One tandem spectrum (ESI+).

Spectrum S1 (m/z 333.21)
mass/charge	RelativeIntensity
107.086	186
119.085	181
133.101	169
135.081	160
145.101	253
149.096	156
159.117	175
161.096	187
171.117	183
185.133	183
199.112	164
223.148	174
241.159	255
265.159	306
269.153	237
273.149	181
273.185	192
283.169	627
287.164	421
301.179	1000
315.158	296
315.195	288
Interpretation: Reads as calcium adduct ion (CaC16H36NOCl+). Retention time: 8.0 min.

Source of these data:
Source given for the study: environmental samples
MS platform: Q Exactive
Preparation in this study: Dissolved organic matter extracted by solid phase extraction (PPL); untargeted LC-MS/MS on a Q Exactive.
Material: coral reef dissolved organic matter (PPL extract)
Setting: coral reef incubation experiment
Extract: solid phase extraction PPL
Project: Coral reef DOM - REACTOME Hawaii 2017
